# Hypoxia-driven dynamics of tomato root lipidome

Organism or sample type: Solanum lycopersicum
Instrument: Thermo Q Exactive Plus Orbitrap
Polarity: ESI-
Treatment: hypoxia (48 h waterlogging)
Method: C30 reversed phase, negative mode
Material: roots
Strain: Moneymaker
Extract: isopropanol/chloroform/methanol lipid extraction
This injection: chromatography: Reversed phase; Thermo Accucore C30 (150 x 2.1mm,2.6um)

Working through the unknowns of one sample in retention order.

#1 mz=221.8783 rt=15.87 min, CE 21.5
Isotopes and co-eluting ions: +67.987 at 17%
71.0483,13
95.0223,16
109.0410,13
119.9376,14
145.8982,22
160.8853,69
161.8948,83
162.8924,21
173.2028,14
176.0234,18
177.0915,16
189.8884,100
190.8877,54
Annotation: Reads as inorganic or metal-containing ion. Confidence 0.80.

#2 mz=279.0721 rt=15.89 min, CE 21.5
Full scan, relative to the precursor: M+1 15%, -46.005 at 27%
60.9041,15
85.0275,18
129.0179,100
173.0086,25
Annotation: Ion formula probably C10H15O9-.

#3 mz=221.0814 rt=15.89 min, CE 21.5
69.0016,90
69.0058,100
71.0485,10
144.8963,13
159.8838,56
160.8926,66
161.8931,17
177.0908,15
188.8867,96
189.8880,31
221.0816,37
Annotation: Ion formula probably C12H13O4-. Some main peaks are unassigned, so the spectrum may be mixed. The spectrum may be mixed.

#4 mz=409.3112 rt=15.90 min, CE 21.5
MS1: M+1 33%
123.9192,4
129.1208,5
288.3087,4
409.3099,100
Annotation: Ion formula probably C28H41O2-.

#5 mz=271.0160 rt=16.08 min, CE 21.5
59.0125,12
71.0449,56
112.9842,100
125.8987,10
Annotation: Reads as inorganic or metal-containing ion. This scan alone may not settle the call. Confidence 0.78.

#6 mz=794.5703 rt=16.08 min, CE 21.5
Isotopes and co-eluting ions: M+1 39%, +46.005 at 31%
58.0178,5
190.1671,5
213.0306,4
279.2328,100 = C18H31O2-
332.2063,5
335.2952,31 = C22H39O2-
517.9302,5
532.3357,8
632.9200,5
639.1732,5
702.8321,6
794.5717,57 = C45H81NO8P- precursor
Annotation: Probably PE 40:4, C45H82NO8P, as [M-H]-. This scan alone may not settle the call. Confidence 0.75.

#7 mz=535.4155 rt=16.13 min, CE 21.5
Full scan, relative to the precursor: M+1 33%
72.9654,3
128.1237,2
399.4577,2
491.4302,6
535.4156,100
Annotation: Ion formula C36H55O3-; adduct and structure open. This scan alone may not settle the call.

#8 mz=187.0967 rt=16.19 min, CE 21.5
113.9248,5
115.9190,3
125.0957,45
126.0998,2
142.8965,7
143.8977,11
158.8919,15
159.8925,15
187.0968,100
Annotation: Reads as inorganic or metal-containing ion. This scan alone may not settle the call. Confidence 0.78.
